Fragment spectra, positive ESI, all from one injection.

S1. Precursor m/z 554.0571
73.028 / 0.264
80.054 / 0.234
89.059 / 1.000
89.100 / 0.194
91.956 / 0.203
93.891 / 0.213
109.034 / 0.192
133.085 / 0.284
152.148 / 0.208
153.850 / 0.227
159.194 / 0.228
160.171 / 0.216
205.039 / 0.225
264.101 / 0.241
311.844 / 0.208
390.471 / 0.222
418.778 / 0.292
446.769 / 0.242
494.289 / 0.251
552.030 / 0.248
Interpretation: No confident formula. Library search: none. It comes off at 5.5 min. Collision energy 35.

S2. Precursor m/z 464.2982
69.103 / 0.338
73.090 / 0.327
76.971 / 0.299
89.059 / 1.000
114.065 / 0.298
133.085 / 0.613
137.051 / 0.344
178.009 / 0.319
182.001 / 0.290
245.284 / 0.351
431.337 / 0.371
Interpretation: Ion formula probably C26H42NO6+. A better scan would help confirm this. Much of the strong signal is not assigned to this ion. The spectrum may be mixed. It comes off at 5.3 min. Collision energy 35.

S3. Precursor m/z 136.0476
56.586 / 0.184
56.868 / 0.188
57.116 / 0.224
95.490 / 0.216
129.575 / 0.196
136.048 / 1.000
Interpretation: The ion is C4H7N3NaO+. Another ion of the same compound would help confirm this. It comes off at 5.2 min. Collision energy 35.

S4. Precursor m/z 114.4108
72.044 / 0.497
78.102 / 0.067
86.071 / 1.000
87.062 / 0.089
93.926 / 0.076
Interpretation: No confident formula. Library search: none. The spectrum may be mixed. It comes off at 5.2 min. Collision energy 35.

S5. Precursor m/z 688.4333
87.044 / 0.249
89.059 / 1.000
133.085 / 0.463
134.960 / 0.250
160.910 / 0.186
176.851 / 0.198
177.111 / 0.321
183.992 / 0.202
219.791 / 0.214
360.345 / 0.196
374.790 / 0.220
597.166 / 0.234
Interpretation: No confident formula. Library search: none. It comes off at 5.5 min. Collision energy 35.

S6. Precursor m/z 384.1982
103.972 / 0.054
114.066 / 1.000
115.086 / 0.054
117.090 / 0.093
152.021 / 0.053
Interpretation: No confident formula. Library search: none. It comes off at 5.2 min. Collision energy 35.

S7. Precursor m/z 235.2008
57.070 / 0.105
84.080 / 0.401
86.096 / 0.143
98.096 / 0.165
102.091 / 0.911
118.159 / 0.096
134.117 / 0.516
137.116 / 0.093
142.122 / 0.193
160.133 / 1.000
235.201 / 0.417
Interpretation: [M+H]+ of C11H26N2O3; best candidate, uncertain: 1-[2-[bis(2-hydroxypropyl)amino]ethylamino]propan-2-ol, CC(O)CNCCN(CC(C)O)CC(C)O. Confidence 0.60. It comes off at 5.3 min. Collision energy 35.
Peak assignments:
57.070 C4H9+
84.080 C5H10N+
86.096 C5H12N+
98.096 C6H12N+
102.091 C5H12NO+
134.117 C6H16NO2+
142.122 C8H16NO+ (C3H11NO2 lost)
160.133 C8H18NO2+ (C3H9NO lost)
235.201 C11H27N2O3+ (precursor)
Candidates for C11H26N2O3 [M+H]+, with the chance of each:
1-[2-[bis(2-hydroxypropyl)amino]ethylamino]propan-2-ol, CC(O)CNCCN(CC(C)O)CC(C)O: 0.60
something else: 0.40

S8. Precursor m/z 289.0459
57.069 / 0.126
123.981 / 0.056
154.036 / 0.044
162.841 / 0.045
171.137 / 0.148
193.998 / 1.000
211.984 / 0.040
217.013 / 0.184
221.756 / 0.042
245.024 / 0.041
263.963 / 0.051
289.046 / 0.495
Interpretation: No confident formula. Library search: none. It comes off at 5.2 min. Collision energy 35.

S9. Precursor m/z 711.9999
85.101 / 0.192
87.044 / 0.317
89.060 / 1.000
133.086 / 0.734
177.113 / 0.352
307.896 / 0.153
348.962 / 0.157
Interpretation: No confident formula. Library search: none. The spectrum may be mixed. It comes off at 5.5 min. Collision energy 35.

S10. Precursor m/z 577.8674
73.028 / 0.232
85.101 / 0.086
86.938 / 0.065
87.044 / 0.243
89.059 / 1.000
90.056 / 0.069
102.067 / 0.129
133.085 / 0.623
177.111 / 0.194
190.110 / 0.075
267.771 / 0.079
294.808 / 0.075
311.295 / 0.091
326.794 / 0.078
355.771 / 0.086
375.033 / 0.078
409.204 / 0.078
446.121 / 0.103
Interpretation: No confident formula. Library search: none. The spectrum may be mixed. It comes off at 5.3 min. Collision energy 35.

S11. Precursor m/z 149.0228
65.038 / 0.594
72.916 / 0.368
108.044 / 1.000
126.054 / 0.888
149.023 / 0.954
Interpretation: Ion formula probably C8H5O3+. Much of the strong signal is not assigned to this ion. It comes off at 5.3 min. Collision energy 35.

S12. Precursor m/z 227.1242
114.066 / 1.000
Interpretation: The ion is C8H15N6O2+. Confidence 0.99. It comes off at 5.3 min. Collision energy 35.
Peak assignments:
114.066 C4H8N3O+

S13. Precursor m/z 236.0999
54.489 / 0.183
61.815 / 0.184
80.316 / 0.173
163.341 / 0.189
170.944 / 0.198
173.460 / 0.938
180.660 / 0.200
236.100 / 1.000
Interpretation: The ion is C9H15N3NaO3+. Another ion of the same compound would help confirm this. Much of the strong signal is not assigned to this ion. It comes off at 5.3 min. Collision energy 35.

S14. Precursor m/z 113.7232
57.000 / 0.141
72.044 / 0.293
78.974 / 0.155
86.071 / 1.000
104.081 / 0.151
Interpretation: No confident formula. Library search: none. The spectrum may be mixed. It comes off at 5.2 min. Collision energy 35.

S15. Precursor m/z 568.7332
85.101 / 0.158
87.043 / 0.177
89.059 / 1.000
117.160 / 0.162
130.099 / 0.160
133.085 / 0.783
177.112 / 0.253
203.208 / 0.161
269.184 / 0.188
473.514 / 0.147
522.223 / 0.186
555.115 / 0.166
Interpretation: No confident formula. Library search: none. The spectrum may be mixed. It comes off at 5.3 min. Collision energy 35.

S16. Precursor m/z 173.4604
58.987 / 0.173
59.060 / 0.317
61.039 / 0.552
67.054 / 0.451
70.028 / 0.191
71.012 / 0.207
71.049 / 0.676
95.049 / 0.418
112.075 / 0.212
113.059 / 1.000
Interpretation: No confident formula. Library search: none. The spectrum may be mixed. It comes off at 5.3 min. Collision energy 35.

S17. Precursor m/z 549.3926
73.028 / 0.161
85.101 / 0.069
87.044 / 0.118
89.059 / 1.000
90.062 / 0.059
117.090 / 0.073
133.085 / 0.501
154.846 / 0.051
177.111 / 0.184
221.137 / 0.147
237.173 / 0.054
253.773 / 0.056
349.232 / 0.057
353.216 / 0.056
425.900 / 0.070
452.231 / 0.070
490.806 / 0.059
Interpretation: No confident formula. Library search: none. It comes off at 5.5 min. Collision energy 35.

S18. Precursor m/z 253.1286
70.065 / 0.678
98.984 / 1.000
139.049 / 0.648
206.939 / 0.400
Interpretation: Ion formula probably C11H17N4O3+. A better scan would help confirm this. Much of the strong signal is not assigned to this ion. It comes off at 5.3 min. Collision energy 35.

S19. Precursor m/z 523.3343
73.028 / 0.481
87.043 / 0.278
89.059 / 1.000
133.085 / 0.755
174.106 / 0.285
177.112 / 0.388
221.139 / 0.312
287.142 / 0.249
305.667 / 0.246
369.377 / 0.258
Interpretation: No confident formula. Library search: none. It comes off at 5.5 min. Collision energy 35.

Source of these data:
Source: Homo sapiens
Instrument: Obitrap ID-X Tribrid
Study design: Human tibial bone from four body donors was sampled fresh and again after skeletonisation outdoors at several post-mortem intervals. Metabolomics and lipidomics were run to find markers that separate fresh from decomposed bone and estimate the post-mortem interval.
Time: 2-10 days (fresh, pre-placement)
Clinical group: deceased body donor
Method: HILIC, positive ESI, metabolomics
Decomposition stage: Fresh
Material: tibial bone
Project: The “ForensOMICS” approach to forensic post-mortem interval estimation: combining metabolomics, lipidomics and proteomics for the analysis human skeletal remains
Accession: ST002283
